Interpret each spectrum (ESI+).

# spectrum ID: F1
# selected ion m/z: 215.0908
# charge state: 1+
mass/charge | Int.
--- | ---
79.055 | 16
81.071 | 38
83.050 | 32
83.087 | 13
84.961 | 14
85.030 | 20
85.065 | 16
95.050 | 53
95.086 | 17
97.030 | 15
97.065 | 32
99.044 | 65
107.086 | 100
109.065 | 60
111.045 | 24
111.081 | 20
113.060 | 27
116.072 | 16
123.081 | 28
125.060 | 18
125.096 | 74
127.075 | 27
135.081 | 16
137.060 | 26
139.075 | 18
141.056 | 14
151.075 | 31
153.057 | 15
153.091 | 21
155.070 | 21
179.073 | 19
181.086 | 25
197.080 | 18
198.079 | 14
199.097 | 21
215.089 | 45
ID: Best ion formula, uncertain: C10H15O5+. Estimated probability 0.58. It comes off at 0.7 min.
Peak formulas, by exact mass: m/z 79.055 C6H7+; m/z 81.071 C6H9+; m/z 83.050 C5H7O+; m/z 85.065 C5H9O+; m/z 95.050 C6H7O+; m/z 95.086 C7H11+; m/z 97.065 C6H9O+; m/z 99.044 C5H7O2+; m/z 107.086 C8H11+; m/z 109.065 C7H9O+; m/z 111.045 C6H7O2+; m/z 111.081 C7H11O+; m/z 113.060 C6H9O2+; m/z 125.060 C7H9O2+ (loss of C3H6O3); m/z 127.075 C7H11O2+ (loss of C3H4O3); m/z 137.060 C8H9O2+ (loss of C2H6O3); m/z 139.075 C8H11O2+ (loss of C2H4O3); m/z 151.075 C9H11O2+ (loss of CH2O2 + H2O); m/z 153.091 C9H13O2+ (loss of CH2O3); m/z 155.070 C8H11O3+ (loss of C2H4O2); m/z 197.080 C10H13O4+ (loss of H2O); m/z 215.089 C10H15O5+ precursor

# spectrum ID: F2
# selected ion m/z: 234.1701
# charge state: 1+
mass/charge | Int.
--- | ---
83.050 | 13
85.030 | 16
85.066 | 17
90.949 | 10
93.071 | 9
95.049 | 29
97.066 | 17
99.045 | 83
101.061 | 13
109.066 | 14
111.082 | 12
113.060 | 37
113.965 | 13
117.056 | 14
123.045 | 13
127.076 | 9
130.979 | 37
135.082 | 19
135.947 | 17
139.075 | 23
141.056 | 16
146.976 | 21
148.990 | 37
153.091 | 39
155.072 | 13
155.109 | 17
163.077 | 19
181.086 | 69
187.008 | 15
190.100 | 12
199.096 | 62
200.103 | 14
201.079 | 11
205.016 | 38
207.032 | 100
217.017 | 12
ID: Likely formula C11H20O4 ([M+NH4]+, ion C11H24NO4+). Much of the strong signal is not assigned to this ion. It comes off at 0.7 min.

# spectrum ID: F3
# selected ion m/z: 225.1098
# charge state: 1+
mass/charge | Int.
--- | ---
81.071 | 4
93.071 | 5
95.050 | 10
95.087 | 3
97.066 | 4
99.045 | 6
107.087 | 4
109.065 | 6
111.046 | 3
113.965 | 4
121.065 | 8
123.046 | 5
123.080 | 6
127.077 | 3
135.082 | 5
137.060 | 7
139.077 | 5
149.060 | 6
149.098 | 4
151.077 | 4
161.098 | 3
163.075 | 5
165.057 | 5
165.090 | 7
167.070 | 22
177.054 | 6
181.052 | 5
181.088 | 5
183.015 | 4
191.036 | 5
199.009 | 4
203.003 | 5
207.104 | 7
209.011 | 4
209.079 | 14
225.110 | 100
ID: Likely formula C10H18O4 ([M+Na]+, ion C10H18NaO4+). It comes off at 0.8 min.

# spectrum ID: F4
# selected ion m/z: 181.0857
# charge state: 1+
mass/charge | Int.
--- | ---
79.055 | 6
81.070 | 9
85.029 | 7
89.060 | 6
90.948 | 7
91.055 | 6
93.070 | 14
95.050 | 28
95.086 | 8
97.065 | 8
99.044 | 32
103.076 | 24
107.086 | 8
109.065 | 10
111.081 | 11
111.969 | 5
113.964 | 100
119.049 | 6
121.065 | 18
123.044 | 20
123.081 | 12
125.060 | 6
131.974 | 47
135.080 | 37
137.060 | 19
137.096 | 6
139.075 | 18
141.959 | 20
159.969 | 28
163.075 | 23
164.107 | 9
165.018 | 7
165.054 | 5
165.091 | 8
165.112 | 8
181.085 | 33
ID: Best ion formula, uncertain: C10H13O3+. Estimated probability 0.67. It comes off at 0.8 min.
Peak formulas, by exact mass: m/z 79.055 C6H7+; m/z 81.070 C6H9+; m/z 85.029 C4H5O2+ (loss of C6H8O); m/z 89.060 C4H9O2+ (loss of C6H4O); m/z 91.055 C7H7+ (loss of C3H6O3); m/z 93.070 C7H9+ (loss of C3H4O3); m/z 95.050 C6H7O+ (loss of C4H6O2); m/z 95.086 C7H11+ (loss of C3H2O3); m/z 97.065 C6H9O+ (loss of C4H4O2); m/z 99.044 C5H7O2+ (loss of C5H6O); m/z 107.086 C8H11+ (loss of C2H2O3); m/z 109.065 C7H9O+ (loss of C3H4O2); m/z 111.081 C7H11O+ (loss of C3H2O2); m/z 119.049 C8H7O+ (loss of C2H6O2); m/z 121.065 C8H9O+ (loss of C2H4O2); m/z 123.044 C7H7O2+ (loss of C3H6O); m/z 125.060 C7H9O2+ (loss of C3H4O); m/z 137.060 C8H9O2+ (loss of C2H4O); m/z 137.096 C9H13O+ (loss of CO2); m/z 139.075 C8H11O2+ (loss of C2H2O); m/z 163.075 C10H11O2+ (loss of H2O); m/z 165.054 C9H9O3+ (loss of CH4); m/z 181.085 C10H13O3+ precursor

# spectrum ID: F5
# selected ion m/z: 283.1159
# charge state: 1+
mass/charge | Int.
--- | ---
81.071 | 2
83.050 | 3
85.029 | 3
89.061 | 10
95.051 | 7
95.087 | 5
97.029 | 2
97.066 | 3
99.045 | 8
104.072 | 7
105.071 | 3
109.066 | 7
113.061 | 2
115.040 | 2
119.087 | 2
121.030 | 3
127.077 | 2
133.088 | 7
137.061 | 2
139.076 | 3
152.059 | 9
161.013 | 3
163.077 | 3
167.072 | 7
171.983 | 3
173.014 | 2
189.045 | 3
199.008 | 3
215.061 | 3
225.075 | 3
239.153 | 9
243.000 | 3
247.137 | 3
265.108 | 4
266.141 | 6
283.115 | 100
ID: No formula scored well. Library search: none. It comes off at 0.8 min.

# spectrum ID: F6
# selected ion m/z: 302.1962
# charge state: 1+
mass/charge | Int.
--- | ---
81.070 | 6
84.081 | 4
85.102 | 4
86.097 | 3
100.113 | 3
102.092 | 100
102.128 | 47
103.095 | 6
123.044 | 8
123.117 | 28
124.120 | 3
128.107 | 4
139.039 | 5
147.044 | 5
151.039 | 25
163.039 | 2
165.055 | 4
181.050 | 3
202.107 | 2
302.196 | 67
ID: [M+H]+ of C15H27NO5; best candidate, uncertain: CC1(C)CC(OC(=O)CCC(=O)O)CC(C)(C)N1CCO. Estimated probability 0.70. It comes off at 0.8 min.
Possible structures for C15H27NO5 [M+H]+ (probability): 0.70 CC1(C)CC(OC(=O)CCC(=O)O)CC(C)(C)N1CCO; 0.30 other
Peak formulas, by exact mass: m/z 81.070 C6H9+; m/z 102.092 C5H12NO+; m/z 102.128 C6H16N+; m/z 123.044 C7H7O2+; m/z 123.117 C9H15+; m/z 128.107 C7H14NO+; m/z 139.039 C7H7O3+; m/z 147.044 C9H7O2+; m/z 151.039 C8H7O3+; m/z 302.196 C15H28NO5+ precursor

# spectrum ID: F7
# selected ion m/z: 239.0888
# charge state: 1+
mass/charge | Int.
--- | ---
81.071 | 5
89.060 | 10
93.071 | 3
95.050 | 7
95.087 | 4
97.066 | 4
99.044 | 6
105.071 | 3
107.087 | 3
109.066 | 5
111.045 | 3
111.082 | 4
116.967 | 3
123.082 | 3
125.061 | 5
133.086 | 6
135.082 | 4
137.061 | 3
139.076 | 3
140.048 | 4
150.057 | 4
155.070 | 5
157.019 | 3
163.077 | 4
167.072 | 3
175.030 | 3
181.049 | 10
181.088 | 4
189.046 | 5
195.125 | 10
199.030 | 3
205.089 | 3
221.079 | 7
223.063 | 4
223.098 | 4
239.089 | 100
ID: Ion formula C10H16NaO5+; adduct and structure open. Another ion of the same compound would help confirm this. It comes off at 0.8 min.

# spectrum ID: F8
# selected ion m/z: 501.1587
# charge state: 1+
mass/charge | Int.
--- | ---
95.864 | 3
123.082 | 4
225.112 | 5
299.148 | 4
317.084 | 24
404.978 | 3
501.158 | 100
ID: Likely formula C20H30O13 ([M+Na]+, ion C20H30NaO13+). This scan alone may not settle the call. Estimated probability 0.86. It comes off at 0.8 min.
Peak formulas, by exact mass: m/z 225.112 C12H17O4+; m/z 299.148 C13H24NaO6+; m/z 317.084 C11H18NaO9+; m/z 501.158 C20H30NaO13+ precursor

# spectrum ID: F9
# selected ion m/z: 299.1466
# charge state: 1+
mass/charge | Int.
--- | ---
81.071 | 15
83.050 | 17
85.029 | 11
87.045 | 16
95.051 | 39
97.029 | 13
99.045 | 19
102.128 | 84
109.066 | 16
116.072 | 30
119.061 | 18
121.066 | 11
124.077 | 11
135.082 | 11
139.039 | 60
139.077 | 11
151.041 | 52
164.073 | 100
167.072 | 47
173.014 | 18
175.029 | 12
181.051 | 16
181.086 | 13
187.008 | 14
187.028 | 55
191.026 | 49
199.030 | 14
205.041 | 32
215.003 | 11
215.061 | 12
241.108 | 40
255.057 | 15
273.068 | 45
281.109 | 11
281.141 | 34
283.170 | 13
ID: Fragments with one fitting formula: 102.128 C6H16N+. No formula scored well. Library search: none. It comes off at 0.8 min.

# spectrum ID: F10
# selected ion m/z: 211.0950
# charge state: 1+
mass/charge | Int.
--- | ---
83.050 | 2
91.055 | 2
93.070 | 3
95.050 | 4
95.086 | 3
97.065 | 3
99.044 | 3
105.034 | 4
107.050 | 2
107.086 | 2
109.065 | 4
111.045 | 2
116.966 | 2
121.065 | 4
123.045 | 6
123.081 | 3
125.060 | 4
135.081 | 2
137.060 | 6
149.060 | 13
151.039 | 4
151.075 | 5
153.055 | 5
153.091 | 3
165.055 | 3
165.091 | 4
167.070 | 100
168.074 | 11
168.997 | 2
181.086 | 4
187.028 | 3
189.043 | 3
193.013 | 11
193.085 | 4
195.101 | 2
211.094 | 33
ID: Best ion formula, uncertain: C9H16NaO4+. The call may need more than this one scan. It comes off at 0.8 min.

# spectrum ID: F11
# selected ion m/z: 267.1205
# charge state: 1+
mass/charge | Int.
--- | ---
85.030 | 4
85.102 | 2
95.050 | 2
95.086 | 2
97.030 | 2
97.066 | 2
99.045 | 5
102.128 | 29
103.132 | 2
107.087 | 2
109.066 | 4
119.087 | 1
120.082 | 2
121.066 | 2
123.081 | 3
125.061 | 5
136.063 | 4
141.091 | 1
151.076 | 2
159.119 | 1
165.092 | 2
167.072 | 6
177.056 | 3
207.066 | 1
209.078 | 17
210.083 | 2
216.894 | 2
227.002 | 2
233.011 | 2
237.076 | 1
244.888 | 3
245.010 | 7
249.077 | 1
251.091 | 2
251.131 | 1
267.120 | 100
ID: Best ion formula, uncertain: C12H20NaO5+. This scan alone may not settle the call. It comes off at 0.8 min.

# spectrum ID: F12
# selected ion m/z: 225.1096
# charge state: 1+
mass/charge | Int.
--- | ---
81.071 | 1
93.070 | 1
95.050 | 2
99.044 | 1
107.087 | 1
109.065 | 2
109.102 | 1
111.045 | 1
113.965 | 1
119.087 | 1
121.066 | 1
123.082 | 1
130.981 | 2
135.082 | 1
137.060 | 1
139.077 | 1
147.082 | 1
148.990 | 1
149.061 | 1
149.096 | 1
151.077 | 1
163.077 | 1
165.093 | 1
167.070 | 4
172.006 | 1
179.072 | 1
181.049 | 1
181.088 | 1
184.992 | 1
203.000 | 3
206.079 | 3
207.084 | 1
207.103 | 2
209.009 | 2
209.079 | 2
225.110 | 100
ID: Best ion formula, uncertain: C10H18NaO4+. This scan alone may not settle the call. It comes off at 0.8 min.

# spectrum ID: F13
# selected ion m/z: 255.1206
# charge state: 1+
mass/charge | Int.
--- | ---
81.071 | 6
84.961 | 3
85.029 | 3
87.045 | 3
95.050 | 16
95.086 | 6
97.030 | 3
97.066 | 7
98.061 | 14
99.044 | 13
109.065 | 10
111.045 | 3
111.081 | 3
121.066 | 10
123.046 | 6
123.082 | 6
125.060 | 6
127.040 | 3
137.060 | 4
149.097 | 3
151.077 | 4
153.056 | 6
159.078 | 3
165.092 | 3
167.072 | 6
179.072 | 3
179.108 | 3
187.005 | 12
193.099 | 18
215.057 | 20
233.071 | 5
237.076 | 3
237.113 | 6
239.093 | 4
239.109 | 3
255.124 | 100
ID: Fragments with one fitting formula: 99.044 C5H7O2+, 98.061 C5H8NO+. No formula scored well. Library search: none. It comes off at 0.9 min.

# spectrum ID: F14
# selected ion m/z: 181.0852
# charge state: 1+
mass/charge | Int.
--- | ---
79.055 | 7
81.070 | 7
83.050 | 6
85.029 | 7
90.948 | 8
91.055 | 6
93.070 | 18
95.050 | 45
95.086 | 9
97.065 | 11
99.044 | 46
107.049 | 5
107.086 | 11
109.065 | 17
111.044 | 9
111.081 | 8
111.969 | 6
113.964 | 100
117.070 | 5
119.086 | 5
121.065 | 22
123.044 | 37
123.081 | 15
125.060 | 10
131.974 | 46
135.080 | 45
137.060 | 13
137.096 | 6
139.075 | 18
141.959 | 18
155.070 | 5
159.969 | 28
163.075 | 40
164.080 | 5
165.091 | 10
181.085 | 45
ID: Best ion formula, uncertain: C10H13O3+. Estimated probability 0.67. It comes off at 0.9 min.
Peak formulas, by exact mass: m/z 79.055 C6H7+; m/z 81.070 C6H9+; m/z 83.050 C5H7O+ (loss of C5H6O2); m/z 85.029 C4H5O2+ (loss of C6H8O); m/z 91.055 C7H7+ (loss of C3H6O3); m/z 93.070 C7H9+ (loss of C3H4O3); m/z 95.050 C6H7O+ (loss of C4H6O2); m/z 95.086 C7H11+ (loss of C3H2O3); m/z 97.065 C6H9O+ (loss of C4H4O2); m/z 99.044 C5H7O2+ (loss of C5H6O); m/z 107.049 C7H7O+ (loss of C3H6O2); m/z 107.086 C8H11+ (loss of C2H2O3); m/z 109.065 C7H9O+ (loss of C3H4O2); m/z 111.044 C6H7O2+ (loss of C4H6O); m/z 111.081 C7H11O+ (loss of C3H2O2); m/z 117.070 C9H9+ (loss of CH2O2 + H2O); m/z 119.086 C9H11+ (loss of CH2O3); m/z 121.065 C8H9O+ (loss of C2H4O2); m/z 123.044 C7H7O2+ (loss of C3H6O); m/z 125.060 C7H9O2+ (loss of C3H4O); m/z 137.060 C8H9O2+ (loss of C2H4O); m/z 137.096 C9H13O+ (loss of CO2); m/z 139.075 C8H11O2+ (loss of C2H2O); m/z 155.070 C8H11O3+ (loss of C2H2); m/z 163.075 C10H11O2+ (loss of H2O); m/z 181.085 C10H13O3+ precursor

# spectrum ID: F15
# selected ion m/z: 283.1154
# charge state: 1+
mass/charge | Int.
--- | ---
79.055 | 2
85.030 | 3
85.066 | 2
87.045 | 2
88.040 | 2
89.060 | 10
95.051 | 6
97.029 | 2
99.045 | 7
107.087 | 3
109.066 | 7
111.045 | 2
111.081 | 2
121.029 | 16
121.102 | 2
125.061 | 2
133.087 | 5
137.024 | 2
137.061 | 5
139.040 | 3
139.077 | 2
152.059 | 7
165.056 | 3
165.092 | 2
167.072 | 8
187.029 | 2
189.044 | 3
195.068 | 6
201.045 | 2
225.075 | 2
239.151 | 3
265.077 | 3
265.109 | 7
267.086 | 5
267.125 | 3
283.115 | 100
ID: Best ion formula, uncertain: C12H20NaO6+. The call may need more than this one scan. It comes off at 0.9 min.

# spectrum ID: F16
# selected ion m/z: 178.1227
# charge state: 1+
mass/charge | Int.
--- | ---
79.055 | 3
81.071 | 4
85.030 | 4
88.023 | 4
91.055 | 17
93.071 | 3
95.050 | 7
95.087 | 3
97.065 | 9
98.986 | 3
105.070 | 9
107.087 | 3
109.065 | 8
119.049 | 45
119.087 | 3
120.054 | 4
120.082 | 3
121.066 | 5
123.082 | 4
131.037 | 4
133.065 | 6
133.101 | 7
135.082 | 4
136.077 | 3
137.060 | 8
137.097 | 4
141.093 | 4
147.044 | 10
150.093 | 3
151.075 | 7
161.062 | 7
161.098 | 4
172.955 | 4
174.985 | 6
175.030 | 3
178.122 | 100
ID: Best ion formula, uncertain: C11H16NO+. Estimated probability 0.81. It comes off at 0.9 min.
Peak formulas, by exact mass: m/z 91.055 C7H7+ (loss of C4H9NO); m/z 95.050 C6H7O+ (loss of C5H9N); m/z 97.065 C6H9O+ (loss of C5H7N); m/z 105.070 C8H9+ (loss of C3H7NO); m/z 109.065 C7H9O+ (loss of C4H7N); m/z 119.049 C8H7O+ (loss of C3H9N); m/z 133.065 C9H9O+ (loss of C2H7N); m/z 178.122 C11H16NO+ precursor

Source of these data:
Source given for the study: environmental samples
Acquired on: Q Exactive
Preparation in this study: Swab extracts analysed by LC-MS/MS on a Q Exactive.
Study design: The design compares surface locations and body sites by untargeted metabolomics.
Area: Driver
Material: car surface swab
Title: MS Human habitat Group 3
